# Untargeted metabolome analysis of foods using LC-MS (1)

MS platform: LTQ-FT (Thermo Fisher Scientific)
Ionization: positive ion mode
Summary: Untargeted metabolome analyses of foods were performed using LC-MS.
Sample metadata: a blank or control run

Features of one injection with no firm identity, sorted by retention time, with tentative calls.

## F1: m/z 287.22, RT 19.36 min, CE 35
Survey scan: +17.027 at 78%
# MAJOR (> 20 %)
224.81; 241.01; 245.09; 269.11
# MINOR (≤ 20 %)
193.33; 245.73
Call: Best ion formula, uncertain: C16H31O4+. A better scan would help confirm this.

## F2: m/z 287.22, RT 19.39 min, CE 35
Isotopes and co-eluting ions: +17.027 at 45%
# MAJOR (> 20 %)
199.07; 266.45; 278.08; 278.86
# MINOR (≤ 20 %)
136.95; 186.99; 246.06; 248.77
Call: Best ion formula, uncertain: C16H31O4+. A better scan would help confirm this.

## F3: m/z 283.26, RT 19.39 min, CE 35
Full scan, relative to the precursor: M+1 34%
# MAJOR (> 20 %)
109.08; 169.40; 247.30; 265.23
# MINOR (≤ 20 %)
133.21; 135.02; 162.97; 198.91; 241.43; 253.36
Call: Best ion formula, uncertain: C18H35O2+. The call may need more than this one scan.

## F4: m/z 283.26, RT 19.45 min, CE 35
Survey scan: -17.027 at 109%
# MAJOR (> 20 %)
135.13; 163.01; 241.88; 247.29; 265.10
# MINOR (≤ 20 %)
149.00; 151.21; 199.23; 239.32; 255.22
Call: Best ion formula, uncertain: C18H35O2+. The call may need more than this one scan.

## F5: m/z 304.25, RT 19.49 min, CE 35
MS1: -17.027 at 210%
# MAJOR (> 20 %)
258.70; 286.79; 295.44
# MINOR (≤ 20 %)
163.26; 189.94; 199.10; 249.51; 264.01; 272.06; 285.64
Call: Best ion formula, uncertain: C16H34NO4+. Another ion of the same compound would help confirm this.

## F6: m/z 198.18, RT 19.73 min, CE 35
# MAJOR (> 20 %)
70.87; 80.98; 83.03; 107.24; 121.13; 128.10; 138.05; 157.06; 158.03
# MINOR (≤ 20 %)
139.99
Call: Best ion formula, uncertain: C12H24NO+. The call may need more than this one scan.

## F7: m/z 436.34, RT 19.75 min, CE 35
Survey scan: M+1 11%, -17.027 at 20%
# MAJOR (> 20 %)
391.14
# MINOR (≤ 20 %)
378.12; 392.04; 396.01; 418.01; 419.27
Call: Best ion formula, uncertain: C26H46NO4+. The call may need more than this one scan.

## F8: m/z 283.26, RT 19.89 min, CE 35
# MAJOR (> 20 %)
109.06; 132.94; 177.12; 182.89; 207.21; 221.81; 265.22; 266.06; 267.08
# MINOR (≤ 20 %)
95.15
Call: Best ion formula, uncertain: C18H35O2+. The call may need more than this one scan.

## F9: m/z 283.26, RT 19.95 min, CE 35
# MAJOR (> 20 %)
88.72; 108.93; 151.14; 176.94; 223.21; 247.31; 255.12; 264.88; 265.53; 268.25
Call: Best ion formula, uncertain: C18H35O2+. A better scan would help confirm this.

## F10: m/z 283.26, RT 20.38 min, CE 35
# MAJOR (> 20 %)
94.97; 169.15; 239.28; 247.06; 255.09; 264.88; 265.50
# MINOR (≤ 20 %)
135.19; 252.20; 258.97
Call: Best ion formula, uncertain: C18H35O2+. The call may need more than this one scan.

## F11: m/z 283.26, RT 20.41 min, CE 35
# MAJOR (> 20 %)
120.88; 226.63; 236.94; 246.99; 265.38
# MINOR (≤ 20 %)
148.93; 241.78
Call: Best ion formula, uncertain: C18H35O2+. The call may need more than this one scan. The spectrum may be mixed.

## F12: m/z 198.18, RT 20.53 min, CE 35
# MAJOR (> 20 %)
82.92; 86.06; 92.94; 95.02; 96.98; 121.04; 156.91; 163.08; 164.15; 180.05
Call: Best ion formula, uncertain: C12H24NO+. The call may need more than this one scan. The spectrum may be mixed.

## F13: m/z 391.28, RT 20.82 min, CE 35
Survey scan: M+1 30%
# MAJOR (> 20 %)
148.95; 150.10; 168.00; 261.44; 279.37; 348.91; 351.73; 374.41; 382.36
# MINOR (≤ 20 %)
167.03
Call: Best ion formula, uncertain: C24H39O4+. The call may need more than this one scan.

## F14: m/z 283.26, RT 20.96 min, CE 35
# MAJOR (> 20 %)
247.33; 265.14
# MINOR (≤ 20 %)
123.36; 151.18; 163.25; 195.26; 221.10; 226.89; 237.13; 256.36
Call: Best ion formula, uncertain: C18H35O2+. The call may need more than this one scan.

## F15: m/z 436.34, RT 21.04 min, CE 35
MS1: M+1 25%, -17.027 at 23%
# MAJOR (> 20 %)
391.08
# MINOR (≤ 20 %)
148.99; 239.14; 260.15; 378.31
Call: Best ion formula, uncertain: C26H46NO4+. The call may need more than this one scan.

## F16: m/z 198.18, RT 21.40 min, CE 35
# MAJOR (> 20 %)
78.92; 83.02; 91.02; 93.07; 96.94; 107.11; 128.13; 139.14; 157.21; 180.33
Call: Best ion formula, uncertain: C12H24NO+. The call may need more than this one scan. The spectrum may be mixed.

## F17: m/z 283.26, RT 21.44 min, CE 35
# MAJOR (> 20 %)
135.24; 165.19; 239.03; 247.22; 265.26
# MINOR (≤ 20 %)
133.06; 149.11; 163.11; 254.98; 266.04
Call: Best ion formula, uncertain: C18H35O2+. The call may need more than this one scan.

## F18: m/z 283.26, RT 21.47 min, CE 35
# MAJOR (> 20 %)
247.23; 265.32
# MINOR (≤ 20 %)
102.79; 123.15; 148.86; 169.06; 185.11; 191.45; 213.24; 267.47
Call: Best ion formula, uncertain: C18H35O2+. The call may need more than this one scan.

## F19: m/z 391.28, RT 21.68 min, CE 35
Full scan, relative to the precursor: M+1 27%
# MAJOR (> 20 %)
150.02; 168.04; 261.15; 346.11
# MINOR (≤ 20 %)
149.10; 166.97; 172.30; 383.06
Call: Best ion formula, uncertain: C24H39O4+. The call may need more than this one scan.

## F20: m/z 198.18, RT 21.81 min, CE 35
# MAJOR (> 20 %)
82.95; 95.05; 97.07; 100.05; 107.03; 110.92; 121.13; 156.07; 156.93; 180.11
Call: Best ion formula, uncertain: C12H24NO+. The call may need more than this one scan.

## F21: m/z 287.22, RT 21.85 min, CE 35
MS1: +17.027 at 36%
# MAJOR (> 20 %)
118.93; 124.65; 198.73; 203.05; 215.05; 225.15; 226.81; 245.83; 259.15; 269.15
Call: Best ion formula, uncertain: C16H31O4+. The call may need more than this one scan.

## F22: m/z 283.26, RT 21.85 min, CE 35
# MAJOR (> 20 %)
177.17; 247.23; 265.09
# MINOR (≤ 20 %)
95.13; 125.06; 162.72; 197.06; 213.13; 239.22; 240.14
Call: Best ion formula, uncertain: C18H35O2+. The call may need more than this one scan.

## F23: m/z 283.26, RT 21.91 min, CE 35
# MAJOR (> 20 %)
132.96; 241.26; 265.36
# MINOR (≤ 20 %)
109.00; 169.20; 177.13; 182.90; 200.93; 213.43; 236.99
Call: Best ion formula, uncertain: C18H35O2+. The call may need more than this one scan.

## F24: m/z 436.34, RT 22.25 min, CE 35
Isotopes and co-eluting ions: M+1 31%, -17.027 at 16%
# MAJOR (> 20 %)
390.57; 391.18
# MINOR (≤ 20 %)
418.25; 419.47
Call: Best ion formula, uncertain: C26H46NO4+. The call may need more than this one scan.

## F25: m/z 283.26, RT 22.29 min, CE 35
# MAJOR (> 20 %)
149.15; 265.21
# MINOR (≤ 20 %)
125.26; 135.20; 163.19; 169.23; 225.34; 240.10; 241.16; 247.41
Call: Best ion formula, uncertain: C18H35O2+. The call may need more than this one scan.

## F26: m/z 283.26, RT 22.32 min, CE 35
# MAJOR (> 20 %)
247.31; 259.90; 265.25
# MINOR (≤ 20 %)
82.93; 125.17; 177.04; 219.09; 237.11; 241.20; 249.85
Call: Best ion formula, uncertain: C18H35O2+. The call may need more than this one scan.

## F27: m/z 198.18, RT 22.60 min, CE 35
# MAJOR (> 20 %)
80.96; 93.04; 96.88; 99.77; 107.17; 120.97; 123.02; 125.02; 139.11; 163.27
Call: Best ion formula, uncertain: C12H24NO+. The call may need more than this one scan.

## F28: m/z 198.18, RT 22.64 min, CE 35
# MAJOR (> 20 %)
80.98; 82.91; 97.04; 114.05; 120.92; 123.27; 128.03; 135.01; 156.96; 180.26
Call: Best ion formula, uncertain: C12H24NO+. The call may need more than this one scan.

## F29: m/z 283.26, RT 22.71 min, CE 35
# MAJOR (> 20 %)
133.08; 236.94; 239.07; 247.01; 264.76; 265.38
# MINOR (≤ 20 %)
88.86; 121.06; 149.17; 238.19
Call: Best ion formula, uncertain: C18H35O2+. The call may need more than this one scan.

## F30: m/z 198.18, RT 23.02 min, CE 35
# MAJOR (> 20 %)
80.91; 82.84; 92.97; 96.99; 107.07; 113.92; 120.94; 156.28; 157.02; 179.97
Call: Best ion formula, uncertain: C12H24NO+. The call may need more than this one scan.

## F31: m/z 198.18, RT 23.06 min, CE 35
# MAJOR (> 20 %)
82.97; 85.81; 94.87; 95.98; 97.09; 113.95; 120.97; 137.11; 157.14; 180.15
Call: Best ion formula, uncertain: C12H24NO+. The call may need more than this one scan.

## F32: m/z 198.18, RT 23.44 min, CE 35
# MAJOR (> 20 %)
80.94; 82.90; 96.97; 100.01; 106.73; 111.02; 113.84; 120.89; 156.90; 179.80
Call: Best ion formula, uncertain: C12H24NO+. The call may need more than this one scan.

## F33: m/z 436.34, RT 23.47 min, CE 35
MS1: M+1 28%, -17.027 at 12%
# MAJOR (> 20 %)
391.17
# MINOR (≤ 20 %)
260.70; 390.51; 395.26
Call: Best ion formula, uncertain: C26H46NO4+. The call may need more than this one scan.

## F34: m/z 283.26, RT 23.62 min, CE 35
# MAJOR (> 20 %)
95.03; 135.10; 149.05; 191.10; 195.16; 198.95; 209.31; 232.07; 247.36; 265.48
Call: Best ion formula, uncertain: C18H35O2+. The call may need more than this one scan.
